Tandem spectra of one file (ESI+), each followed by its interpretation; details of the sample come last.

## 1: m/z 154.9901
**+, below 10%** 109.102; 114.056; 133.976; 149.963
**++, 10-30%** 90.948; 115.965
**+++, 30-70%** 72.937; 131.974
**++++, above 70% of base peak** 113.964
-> Reads as inorganic or metal-containing ion. Observed at 4.2 min.

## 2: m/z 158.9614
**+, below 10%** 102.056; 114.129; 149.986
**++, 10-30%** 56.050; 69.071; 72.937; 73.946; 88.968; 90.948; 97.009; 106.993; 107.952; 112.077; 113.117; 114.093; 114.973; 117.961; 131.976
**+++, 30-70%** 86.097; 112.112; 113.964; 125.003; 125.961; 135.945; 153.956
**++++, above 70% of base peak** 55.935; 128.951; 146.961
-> Reads as iron adduct ion (FeC3H5NO3+). Observed at 4.3 min.

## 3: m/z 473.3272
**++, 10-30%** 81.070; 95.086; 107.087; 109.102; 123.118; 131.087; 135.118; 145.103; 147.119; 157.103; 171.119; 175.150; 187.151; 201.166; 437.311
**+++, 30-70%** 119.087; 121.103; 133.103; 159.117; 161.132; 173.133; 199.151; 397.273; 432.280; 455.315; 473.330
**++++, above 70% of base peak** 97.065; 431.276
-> Ion formula C29H45O5+; adduct and structure open. A better scan would help confirm this. Observed at 4.3 min.

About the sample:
Source: Mus musculus
Acquired on: Q-Exactive
Preparation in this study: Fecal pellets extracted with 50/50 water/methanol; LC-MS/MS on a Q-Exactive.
Sample metadata: time: collection 6; latitude and longitude as deposited: 32.84 N, 117.26 W; extract: 50/50 water/methanol; setting: On counter; cage: 4; treatment: room air control; material: feces; medium: high-fat diet; genotype: LDLR knockout; dose: 8 weeks
Dataset: Mouse Fecal Metabolites
